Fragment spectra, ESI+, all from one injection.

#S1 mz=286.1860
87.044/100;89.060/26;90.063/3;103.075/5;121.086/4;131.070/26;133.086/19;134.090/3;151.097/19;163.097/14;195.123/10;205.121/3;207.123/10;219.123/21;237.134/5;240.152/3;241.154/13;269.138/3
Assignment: Ion C11H28NO7+, likely [M+NH4]+ of C11H24O7; structure open. Class: Organooxygen compounds. Retention 0.8 min.
Peak formulas, by exact mass: 237.134 C10H21O6+ (CH7NO lost); 219.123 C10H19O5+ (CH9NO2 lost); 207.123 C9H19O5+ (C2H9NO2 lost); 195.123 C8H19O5+ (C3H9NO2 lost); 151.097 C6H15O4+; 131.070 C6H11O3+; 121.086 C5H13O3+; 103.075 C5H11O2+; 89.060 C4H9O2+; 87.044 C4H7O2+
Ranked candidates for C11H24O7 [M+NH4]+: COC(O)COCCOCCOCCOCCO 0.12; none of these 0.88

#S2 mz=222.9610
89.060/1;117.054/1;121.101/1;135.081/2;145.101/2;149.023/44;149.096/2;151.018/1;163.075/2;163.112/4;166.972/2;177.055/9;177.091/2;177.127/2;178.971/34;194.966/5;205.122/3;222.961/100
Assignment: Precursor loses CO to 194.966, CO2 to 178.971. Retention 0.9 min.

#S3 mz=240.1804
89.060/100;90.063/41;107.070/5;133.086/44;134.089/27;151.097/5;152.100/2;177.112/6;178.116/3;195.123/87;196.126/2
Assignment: Tentatively 3,6,9,12-Tetraoxatetradecan-1-ol, CCOCCOCCOCCOCCO (C10H22O5, [M+NH4]+). Class: Organooxygen compounds. Retention 1.0 min.
Peak formulas, by exact mass: 195.123 C8H19O5+ (C2H7N lost); 177.112 C8H17O4+ (C2H9NO lost); 151.097 C6H15O4+ (C4H11NO lost); 107.070 C4H11O3+; 89.060 C4H9O2+
Ranked candidates for C10H22O5 [M+NH4]+: 3,6,9,12-Tetraoxatetradecan-1-ol, CCOCCOCCOCCOCCO 0.62; none of these 0.38

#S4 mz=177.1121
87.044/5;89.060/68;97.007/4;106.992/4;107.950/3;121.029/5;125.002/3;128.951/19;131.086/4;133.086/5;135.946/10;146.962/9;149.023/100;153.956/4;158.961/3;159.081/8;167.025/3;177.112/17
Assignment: The ion is C8H17O4+. Much of the strong signal is not assigned to this ion. Retention 1.1 min.

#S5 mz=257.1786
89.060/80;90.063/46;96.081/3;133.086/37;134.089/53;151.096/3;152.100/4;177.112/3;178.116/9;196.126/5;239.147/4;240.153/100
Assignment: Precursor loses NH3 to 240.153. Retention 1.3 min.

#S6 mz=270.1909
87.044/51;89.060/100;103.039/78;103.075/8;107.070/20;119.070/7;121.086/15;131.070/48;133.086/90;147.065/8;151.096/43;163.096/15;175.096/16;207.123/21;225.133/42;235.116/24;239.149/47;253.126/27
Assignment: Precursor loses CH5N to 239.149, C2H7N to 225.133. By mass alone: 151.096 C6H15O4+, 121.086 C5H13O3+, 107.070 C4H11O3+. Retention 1.4 min.

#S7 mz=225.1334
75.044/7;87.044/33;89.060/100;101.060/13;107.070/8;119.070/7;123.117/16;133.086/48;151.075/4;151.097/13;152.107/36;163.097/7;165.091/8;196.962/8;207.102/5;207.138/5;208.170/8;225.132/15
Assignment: Best ion formula, uncertain: C9H21O6+. Retention 1.4 min.
Peak formulas, by exact mass: 225.132 precursor; 163.097 C7H15O4+ (C2H6O2 lost); 151.097 C6H15O4+ (C3H6O2 lost); 119.070 C5H11O3+; 107.070 C4H11O3+; 101.060 C5H9O2+; 89.060 C4H9O2+; 87.044 C4H7O2+; 75.044 C3H7O2+

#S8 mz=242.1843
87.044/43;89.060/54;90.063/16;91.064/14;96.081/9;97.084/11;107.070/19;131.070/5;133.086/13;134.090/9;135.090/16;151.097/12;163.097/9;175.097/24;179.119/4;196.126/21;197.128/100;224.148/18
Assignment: Precursor loses C2H7N to 197.128. By mass alone: 89.060 C4H9O2+. Retention 1.7 min.

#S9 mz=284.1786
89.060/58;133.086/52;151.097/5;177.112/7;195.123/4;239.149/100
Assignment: Ion C12H27O7+, likely [M+H]+ of C12H26O7; structure open. The selected precursor is its M+1 isotope peak. Retention 1.7 min.

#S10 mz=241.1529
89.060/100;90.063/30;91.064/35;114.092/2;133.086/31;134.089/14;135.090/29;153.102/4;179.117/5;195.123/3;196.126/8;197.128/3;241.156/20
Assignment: Ion C12H21N2O3+, likely [M+H]+ of C12H20N2O3; structure open. Retention 1.9 min.
Peak formulas, by exact mass: 241.156 precursor; 179.117 C10H15N2O+ (C2H6O2 lost)

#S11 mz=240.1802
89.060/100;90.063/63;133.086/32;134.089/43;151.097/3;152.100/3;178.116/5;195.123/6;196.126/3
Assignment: The ion is C10H26NO5+. This scan alone may not settle the call. Much of the strong signal is not assigned to this ion. Retention 1.9 min.

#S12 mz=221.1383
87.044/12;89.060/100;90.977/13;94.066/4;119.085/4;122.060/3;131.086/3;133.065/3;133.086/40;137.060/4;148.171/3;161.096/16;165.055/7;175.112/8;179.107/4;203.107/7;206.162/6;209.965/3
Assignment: Ion C10H21O5+, likely [M+H]+ of C10H20O5; structure open. Retention 1.9 min.
Peak formulas, by exact mass: 137.060 C8H9O2+ (C2H12O3 lost); 89.060 C4H9O2+; 87.044 C4H7O2+
Ranked candidates: 15-Crown-5, C1COCCOCCOCCOCCO1 as [M+H]+ 0.36; pentaethylene glycol, OCCOCCOCCOCCOCCO as [M+H-H2O]+ 0.20; 1,2,5,8,11-pentaoxacyclopentadecane, C1CCOOCCOCCOCCOC1 as [M+H]+ 0.05; none of these 0.39

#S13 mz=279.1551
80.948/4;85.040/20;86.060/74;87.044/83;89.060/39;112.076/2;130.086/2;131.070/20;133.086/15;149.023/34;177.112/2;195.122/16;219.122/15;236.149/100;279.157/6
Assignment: Best ion formula, uncertain: C11H23N2O6+. Retention 2.0 min.
Peak formulas, by exact mass: 279.157 precursor; 236.149 C10H22NO5+ (HNCO lost); 219.122 C10H19O5+ (CH4N2O lost); 195.122 C8H19O5+ (C3H4N2O lost); 149.023 C8H5O3+; 131.070 C6H11O3+; 89.060 C4H9O2+; 87.044 C4H7O2+; 86.060 C4H8NO+; 85.040 C3H5N2O+

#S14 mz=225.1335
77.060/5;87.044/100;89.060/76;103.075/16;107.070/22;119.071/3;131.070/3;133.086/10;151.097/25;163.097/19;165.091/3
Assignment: [M+H]+ of C9H20O6, probably 2-[2-[2-(2-hydroxyethoxymethoxy)ethoxy]ethoxy]ethanol, OCCOCCOCCOCOCCO. Retention 2.0 min.
Peak formulas, by exact mass: 163.097 C7H15O4+ (C2H6O2 lost); 151.097 C6H15O4+ (C3H6O2 lost); 107.070 C4H11O3+; 103.075 C5H11O2+; 89.060 C4H9O2+ from *CCOCCO; 87.044 C4H7O2+; 77.060 C3H9O2+
Ranked candidates for C9H20O6 [M+H]+: 2-[2-[2-(2-hydroxyethoxymethoxy)ethoxy]ethoxy]ethanol, OCCOCCOCCOCOCCO 0.74; 2-[2-[2-[2-(hydroxymethoxy)ethoxy]ethoxy]ethoxy]ethanol, OCCOCCOCCOCCOCO 0.03; none of these 0.23

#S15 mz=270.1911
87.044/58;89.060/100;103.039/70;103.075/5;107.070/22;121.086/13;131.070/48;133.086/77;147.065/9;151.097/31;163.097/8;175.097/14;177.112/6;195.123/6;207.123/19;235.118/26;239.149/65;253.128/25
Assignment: Precursor loses CH5N to 239.149. By mass alone: 151.097 C6H15O4+, 121.086 C5H13O3+, 107.070 C4H11O3+. Retention 2.1 min.

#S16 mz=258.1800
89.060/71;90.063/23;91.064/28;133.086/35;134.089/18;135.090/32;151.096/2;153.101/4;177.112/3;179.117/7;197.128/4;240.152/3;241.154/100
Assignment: Precursor loses NH3 to 241.154. By mass alone: 89.060 C4H9O2+. Retention 2.1 min.

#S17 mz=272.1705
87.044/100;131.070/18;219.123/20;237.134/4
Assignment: Ion C10H26NO7+, likely [M+NH4]+ of C10H22O7; structure open. Retention 2.2 min.
Peak formulas, by exact mass: 237.134 C10H21O6+ (H2O + NH3 lost); 219.123 C10H19O5+ (2 H2O + NH3 lost); 131.070 C6H11O3+; 87.044 C4H7O2+

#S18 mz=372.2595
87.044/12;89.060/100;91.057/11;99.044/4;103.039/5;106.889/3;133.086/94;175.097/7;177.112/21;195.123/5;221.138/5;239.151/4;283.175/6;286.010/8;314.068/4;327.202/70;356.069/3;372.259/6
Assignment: Ion C16H38NO8+, likely [M+NH4]+ of C16H34O8; structure open. Retention 2.2 min.
Peak formulas, by exact mass: 372.259 precursor; 327.202 C14H31O8+ (C2H7N lost); 283.175 C12H27O7+ (C4H11NO lost); 195.123 C8H19O5+; 177.112 C8H17O4+; 175.097 C8H15O4+; 103.039 C4H7O3+; 89.060 C4H9O2+; 87.044 C4H7O2+
Ranked candidates for C16H34O8 [M+NH4]+: CCOCCOCCOCCOCCOCCOCCOCCO 0.30; CCC(O)COCCOCCOCCOCCOCCOCCO 0.05; none of these 0.65

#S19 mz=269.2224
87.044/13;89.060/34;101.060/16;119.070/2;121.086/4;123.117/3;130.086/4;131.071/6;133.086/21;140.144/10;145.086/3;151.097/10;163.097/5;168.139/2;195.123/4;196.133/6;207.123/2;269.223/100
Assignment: By mass alone: 168.139 C10H18NO+, 140.144 C9H18N+, 130.086 C6H12NO2+, 123.117 C9H15+, 101.060 C5H9O2+, 89.060 C4H9O2+, 87.044 C4H7O2+. Retention 2.3 min.

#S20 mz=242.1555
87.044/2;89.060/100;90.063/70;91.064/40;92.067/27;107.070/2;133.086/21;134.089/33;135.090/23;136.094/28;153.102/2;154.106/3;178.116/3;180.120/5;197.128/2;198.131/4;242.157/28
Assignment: Unassigned. Retention 2.4 min.

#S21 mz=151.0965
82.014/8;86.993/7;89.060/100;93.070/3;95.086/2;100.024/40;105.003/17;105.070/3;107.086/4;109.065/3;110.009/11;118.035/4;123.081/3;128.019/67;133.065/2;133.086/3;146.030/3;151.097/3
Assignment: [M+H]+ of C6H14O4, probably Triethylene glycol, OCCOCCOCCO. Retention 2.4 min.

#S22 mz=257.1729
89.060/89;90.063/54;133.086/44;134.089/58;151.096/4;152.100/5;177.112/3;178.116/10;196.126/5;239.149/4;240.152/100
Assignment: By mass alone: 89.060 C4H9O2+. Retention 2.4 min.

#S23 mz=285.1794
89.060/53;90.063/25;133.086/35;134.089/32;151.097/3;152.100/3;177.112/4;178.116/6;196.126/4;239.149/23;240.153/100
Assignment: By mass alone: 89.060 C4H9O2+. Retention 2.4 min.

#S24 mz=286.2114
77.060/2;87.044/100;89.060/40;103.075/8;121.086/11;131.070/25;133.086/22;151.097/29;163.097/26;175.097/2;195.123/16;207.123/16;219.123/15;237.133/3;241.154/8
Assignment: By mass alone: 131.070 C6H11O3+, 121.086 C5H13O3+, 103.075 C5H11O2+, 89.060 C4H9O2+, 87.044 C4H7O2+. Retention 2.4 min.

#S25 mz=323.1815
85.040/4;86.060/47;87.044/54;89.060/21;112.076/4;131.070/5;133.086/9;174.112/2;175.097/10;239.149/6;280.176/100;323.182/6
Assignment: Best ion formula, uncertain: C13H27N2O7+. Another ion of the same compound would help confirm this. Retention 2.5 min.
Peak formulas, by exact mass: 323.182 precursor; 280.176 C12H26NO6+ (HNCO lost); 239.149 C10H23O6+ (C3H4N2O lost); 175.097 C8H15O4+; 131.070 C6H11O3+; 89.060 C4H9O2+; 87.044 C4H7O2+; 86.060 C4H8NO+; 85.040 C3H5N2O+

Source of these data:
Source given for the study: Ocean Environmental Samples
Instrument: Q Exactive
Study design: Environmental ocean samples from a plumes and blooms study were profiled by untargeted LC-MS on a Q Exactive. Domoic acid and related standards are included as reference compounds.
Sample: method: Q Exactive LC-MS
Title: 220420 PlumesBlooms EnvMetabOrbi
Tags: Ocean
Accession: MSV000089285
